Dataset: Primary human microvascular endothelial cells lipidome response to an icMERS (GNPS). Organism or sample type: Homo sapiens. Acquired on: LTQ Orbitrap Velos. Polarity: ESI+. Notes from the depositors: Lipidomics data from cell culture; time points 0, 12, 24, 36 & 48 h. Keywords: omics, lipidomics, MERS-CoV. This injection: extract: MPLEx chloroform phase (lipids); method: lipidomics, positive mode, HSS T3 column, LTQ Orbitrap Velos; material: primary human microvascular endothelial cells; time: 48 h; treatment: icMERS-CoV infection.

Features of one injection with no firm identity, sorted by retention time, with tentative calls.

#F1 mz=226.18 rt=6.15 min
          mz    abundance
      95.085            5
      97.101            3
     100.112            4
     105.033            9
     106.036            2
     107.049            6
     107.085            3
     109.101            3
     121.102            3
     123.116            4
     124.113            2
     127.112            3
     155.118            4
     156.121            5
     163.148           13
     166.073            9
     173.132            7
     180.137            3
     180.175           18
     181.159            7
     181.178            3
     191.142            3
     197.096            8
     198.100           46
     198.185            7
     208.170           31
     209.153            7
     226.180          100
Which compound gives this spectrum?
Fragments with one fitting formula: 163.148 C12H19+, 127.112 C8H15O+, 123.116 C9H15+, 121.102 C9H13+, 109.101 C8H13+, 107.085 C8H11+, 100.112 C6H14N+, 97.101 C7H13+, 95.085 C7H11+.

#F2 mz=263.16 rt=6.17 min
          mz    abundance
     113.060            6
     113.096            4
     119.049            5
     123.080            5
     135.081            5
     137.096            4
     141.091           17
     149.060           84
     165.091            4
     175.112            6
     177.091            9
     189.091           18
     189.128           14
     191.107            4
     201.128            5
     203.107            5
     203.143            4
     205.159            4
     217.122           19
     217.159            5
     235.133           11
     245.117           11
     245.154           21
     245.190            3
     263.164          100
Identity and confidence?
Fragments with one fitting formula: 141.091 C8H13O2+, 123.080 C8H11O+, 113.060 C6H9O2+.

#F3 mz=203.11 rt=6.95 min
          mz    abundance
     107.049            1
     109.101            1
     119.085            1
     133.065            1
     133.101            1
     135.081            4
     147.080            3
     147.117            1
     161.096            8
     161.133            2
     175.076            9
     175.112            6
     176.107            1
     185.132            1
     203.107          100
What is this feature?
Fragments with one fitting formula: 109.101 C8H13+.

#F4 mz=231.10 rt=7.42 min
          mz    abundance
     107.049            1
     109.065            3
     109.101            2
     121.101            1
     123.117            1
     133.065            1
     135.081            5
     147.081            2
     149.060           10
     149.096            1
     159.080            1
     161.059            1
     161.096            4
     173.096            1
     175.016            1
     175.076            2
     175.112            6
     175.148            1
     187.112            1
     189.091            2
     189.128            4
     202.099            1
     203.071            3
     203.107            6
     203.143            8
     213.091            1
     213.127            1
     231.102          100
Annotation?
Fragments with one fitting formula: 149.096 C10H13O+, 135.081 C9H11O+, 123.117 C9H15+, 121.101 C9H13+, 109.101 C8H13+, 109.065 C7H9O+.

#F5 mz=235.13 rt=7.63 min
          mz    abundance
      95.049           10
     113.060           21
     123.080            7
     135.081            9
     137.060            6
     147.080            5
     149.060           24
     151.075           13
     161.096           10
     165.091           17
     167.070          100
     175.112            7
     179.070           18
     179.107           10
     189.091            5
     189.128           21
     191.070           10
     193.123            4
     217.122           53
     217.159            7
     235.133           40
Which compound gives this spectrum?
Fragments with one fitting formula: 123.080 C8H11O+, 113.060 C6H9O2+.

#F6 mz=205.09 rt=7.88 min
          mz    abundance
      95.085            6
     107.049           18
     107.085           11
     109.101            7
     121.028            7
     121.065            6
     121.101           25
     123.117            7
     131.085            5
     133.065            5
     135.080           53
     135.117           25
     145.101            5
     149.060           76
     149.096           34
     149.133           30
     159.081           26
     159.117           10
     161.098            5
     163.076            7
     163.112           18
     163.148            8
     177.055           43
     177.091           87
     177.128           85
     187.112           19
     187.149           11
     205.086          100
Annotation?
Fragments with one fitting formula: 131.085 C10H11+, 123.117 C9H15+, 109.101 C8H13+, 95.085 C7H11+.

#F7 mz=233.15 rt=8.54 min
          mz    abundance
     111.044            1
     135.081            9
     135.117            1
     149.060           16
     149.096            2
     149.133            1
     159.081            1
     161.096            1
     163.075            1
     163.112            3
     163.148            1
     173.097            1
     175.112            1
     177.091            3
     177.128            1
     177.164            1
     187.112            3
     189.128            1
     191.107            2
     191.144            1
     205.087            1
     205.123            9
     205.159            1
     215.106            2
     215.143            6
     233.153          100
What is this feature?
Fragments with one fitting formula: 163.148 C12H19+, 149.133 C11H17+, 135.117 C10H15+, 111.044 C6H7O2+.

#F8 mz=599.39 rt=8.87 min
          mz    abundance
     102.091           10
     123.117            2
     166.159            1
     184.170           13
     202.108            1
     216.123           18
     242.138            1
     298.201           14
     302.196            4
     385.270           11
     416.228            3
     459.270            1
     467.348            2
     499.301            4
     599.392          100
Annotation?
Fragments with one fitting formula: 166.159 C11H20N+, 123.117 C9H15+.

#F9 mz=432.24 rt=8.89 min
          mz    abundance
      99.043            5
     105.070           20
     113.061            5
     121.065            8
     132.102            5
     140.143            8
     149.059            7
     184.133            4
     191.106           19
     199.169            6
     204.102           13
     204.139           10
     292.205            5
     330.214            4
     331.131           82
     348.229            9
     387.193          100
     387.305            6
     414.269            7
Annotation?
Fragments with one fitting formula: 140.143 C9H18N+, 121.065 C8H9O+, 105.070 C8H9+.

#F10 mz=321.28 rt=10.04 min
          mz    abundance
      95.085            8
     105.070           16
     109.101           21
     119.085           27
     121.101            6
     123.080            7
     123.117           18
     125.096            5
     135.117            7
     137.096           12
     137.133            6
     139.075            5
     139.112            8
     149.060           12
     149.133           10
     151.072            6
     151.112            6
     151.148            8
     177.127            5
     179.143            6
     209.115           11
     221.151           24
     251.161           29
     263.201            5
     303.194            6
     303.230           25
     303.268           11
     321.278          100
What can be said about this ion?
Fragments with one fitting formula: 151.148 C11H19+, 149.133 C11H17+, 139.112 C9H15O+, 137.133 C10H17+, 137.096 C9H13O+, 135.117 C10H15+, 125.096 C8H13O+, 123.117 C9H15+, 123.080 C8H11O+, 121.101 C9H13+, 119.085 C9H11+, 109.101 C8H13+, 105.070 C8H9+, 95.085 C7H11+.

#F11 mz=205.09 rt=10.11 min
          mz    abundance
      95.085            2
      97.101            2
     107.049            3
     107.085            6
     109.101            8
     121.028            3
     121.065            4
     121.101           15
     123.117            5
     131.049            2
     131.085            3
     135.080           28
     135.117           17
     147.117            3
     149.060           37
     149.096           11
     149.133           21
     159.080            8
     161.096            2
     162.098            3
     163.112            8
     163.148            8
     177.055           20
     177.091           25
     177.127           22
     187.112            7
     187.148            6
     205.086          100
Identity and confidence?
Fragments with one fitting formula: 131.085 C10H11+, 123.117 C9H15+, 109.101 C8H13+, 97.101 C7H13+, 95.085 C7H11+.

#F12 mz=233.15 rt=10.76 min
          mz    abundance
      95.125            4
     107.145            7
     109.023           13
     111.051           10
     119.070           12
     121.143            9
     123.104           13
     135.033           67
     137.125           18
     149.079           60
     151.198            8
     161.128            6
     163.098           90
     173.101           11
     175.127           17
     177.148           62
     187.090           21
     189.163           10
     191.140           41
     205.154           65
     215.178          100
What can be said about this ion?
Fragments with one fitting formula: 163.098 C8H11N4+, 161.128 C7H17N2O2+, 119.070 C5H11O3+.

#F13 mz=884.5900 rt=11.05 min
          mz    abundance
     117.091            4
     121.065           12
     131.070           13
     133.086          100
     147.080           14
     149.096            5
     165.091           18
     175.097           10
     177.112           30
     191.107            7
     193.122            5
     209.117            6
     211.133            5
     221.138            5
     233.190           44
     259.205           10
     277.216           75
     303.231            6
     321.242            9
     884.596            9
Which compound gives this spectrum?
Fragments with one fitting formula: 149.096 C10H13O+, 133.086 C6H13O3+, 131.070 C6H11O3+, 121.065 C8H9O+. Possible markers: 133.086 (polyethylene glycol unit).

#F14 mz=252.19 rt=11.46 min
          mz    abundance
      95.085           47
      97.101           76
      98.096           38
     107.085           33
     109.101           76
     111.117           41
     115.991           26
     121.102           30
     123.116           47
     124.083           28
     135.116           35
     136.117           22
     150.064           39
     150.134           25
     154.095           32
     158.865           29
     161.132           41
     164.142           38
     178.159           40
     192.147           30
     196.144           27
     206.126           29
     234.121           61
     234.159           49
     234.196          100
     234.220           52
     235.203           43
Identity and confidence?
Unknown.

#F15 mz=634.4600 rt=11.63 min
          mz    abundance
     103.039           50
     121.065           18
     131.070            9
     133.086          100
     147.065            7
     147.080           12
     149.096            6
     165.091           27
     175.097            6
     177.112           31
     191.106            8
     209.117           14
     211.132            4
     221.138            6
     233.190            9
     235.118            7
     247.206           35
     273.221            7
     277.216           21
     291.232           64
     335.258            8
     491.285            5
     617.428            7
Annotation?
Fragments with one fitting formula: 149.096 C10H13O+, 133.086 C6H13O3+, 131.070 C6H11O3+, 121.065 C8H9O+, 103.039 C4H7O3+. Possible markers: 133.086 (polyethylene glycol unit).

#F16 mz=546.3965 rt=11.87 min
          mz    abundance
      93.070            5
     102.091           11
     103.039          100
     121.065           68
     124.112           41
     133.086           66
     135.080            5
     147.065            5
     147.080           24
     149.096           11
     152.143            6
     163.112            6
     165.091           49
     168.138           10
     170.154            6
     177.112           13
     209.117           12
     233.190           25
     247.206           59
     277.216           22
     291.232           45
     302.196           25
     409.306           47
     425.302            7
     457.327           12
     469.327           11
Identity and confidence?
Fragments with one fitting formula: 170.154 C10H20NO+, 168.138 C10H18NO+, 163.112 C11H15O+, 152.143 C10H18N+, 149.096 C10H13O+, 135.080 C9H11O+, 133.086 C6H13O3+, 124.112 C8H14N+, 121.065 C8H9O+, 103.039 C4H7O3+, 93.070 C7H9+. Possible markers: 133.086 (polyethylene glycol unit).

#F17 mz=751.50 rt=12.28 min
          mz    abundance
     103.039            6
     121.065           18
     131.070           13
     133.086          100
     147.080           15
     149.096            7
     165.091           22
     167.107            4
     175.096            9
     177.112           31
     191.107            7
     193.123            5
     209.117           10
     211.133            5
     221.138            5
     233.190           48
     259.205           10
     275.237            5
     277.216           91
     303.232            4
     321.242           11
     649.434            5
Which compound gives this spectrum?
Fragments with one fitting formula: 149.096 C10H13O+, 133.086 C6H13O3+, 131.070 C6H11O3+, 121.065 C8H9O+, 103.039 C4H7O3+. Possible markers: 133.086 (polyethylene glycol unit).

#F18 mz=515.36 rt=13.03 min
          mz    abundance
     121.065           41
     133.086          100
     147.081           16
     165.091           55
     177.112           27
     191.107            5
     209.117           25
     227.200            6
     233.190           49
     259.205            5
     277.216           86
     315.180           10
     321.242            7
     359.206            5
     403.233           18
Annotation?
Fragments with one fitting formula: 133.086 C6H13O3+, 121.065 C8H9O+. Possible markers: 133.086 (polyethylene glycol unit).

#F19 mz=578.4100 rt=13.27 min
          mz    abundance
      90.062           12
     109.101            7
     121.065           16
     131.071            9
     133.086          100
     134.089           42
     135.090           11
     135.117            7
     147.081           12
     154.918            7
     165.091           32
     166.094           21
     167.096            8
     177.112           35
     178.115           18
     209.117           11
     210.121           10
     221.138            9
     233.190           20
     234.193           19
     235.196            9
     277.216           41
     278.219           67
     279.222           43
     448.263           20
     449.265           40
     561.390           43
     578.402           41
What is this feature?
Fragments with one fitting formula: 135.117 C10H15+, 131.071 C6H11O3+, 121.065 C8H9O+, 109.101 C8H13+.
